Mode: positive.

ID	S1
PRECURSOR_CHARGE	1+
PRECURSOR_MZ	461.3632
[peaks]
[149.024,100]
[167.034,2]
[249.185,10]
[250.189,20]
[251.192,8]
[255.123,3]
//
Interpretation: C29H49O4+; most likely C29H48O4 as [M+H]+. No structure assigned. Class: Benzene and substituted derivatives. Elutes at 19.3 min.
Ranked candidates for C29H48O4 [M+H]+: 1-O-decyl 2-O-undecyl benzene-1,2-dicarboxylate, CCCCCCCCCCCOC(=O)c1ccccc1C(=O)OCCCCCCCCCC (30%) | 2-henicosoxycarbonylbenzoic acid, CCCCCCCCCCCCCCCCCCCCCOC(=O)c1ccccc1C(=O)O (11%) | 2-O-heptan-2-yl 1-O-tetradecyl benzene-1,2-dicarboxylate, CCCCCCCCCCCCCCOC(=O)c1ccccc1C(=O)OC(C)CCCCC (4%) | CCCCCCCCCCCCCOC(=O)c1ccccc1C(=O)OC(C)CCCC(C)C (3%) | 2-O-hexadecyl 1-O-pentyl benzene-1,2-dicarboxylate, CCCCCCCCCCCCCCCCOC(=O)c1ccccc1C(=O)OCCCCC (3%) | something else (49%)
Peaks: 149.024 C8H5O3+ | 249.185 C16H25O2+

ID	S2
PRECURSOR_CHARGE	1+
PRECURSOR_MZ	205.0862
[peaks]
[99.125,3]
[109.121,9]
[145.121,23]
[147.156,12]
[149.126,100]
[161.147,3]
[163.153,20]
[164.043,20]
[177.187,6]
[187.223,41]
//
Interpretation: Tentative composition C12H13O3+. A better scan would help confirm this. Some main peaks are unassigned, so the spectrum may be mixed. Elutes at 19.1 min.

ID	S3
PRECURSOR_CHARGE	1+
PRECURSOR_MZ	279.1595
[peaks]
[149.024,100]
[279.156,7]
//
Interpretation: C16H23O4+; most likely C16H22O4 as [M+H]+. No structure assigned. Class: Benzene and substituted derivatives. A better scan would help confirm this. Elutes at 19.2 min.
Ranked candidates for C16H22O4 [M+H]+: Dibutyl phthalate, CCCCOC(=O)c1ccccc1C(=O)OCCCC (30%) | MEHP, CCCCC(CC)COC(=O)c1ccccc1C(=O)O (11%) | Octyl hydrogen phthalate, CCCCCCCCOC(=O)c1ccccc1C(=O)O (7%) | Diisobutyl phthalate, CC(C)COC(=O)c1ccccc1C(=O)OCC(C)C (6%) | something else (46%)
Peaks: 149.024 C8H5O3+

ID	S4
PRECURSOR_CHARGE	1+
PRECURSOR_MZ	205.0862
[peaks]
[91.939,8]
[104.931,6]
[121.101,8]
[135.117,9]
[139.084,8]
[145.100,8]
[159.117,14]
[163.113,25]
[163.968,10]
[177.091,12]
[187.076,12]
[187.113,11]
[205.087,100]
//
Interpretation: Tentative composition C12H13O3+. Elutes at 19.4 min.

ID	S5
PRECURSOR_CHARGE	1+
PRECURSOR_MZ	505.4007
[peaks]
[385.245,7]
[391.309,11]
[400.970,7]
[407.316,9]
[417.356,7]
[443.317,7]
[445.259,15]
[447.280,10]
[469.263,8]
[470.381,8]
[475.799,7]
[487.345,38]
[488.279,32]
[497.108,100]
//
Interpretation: Tentative composition C30H53N2O4+. A better scan would help confirm this. Some main peaks are unassigned, so the spectrum may be mixed. Elutes at 19.3 min.

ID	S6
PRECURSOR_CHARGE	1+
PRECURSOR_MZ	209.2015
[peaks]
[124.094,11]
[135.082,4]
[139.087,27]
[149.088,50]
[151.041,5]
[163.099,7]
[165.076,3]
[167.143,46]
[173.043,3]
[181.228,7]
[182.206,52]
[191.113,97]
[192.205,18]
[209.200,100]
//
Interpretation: Composition C13H25N2+; not identified further. A better scan would help confirm this. Elutes at 19.2 min.

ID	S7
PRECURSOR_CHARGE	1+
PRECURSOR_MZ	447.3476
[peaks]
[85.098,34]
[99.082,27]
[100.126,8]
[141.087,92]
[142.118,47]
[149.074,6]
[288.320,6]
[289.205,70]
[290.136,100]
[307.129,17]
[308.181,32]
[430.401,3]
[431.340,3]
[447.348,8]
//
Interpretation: Tentative composition C28H47O4+. A better scan would help confirm this. Some main peaks are unassigned, so the spectrum may be mixed. Elutes at 19.3 min.

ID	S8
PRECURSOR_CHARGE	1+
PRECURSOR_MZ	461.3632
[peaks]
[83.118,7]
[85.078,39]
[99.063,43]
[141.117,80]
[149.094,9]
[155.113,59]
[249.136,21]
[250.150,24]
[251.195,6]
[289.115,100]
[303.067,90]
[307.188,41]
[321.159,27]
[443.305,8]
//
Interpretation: Composition C29H49O4+; not identified further. A better scan would help confirm this. Some main peaks are unassigned, so the spectrum may be mixed. Elutes at 19.4 min.

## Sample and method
MS platform: LTQ Velos ETD
Preparation in this study: Modified Folch (MPLEx) extraction of 200 µL CSF; lipids reconstituted in methanol, CSH C18 UPLC, Velos-ETD Orbitrap, positive mode, HCD and CID fragmentation.
Sample metadata: method: lipidomics LC-MS/MS positive mode; run type: pooled QC
Study: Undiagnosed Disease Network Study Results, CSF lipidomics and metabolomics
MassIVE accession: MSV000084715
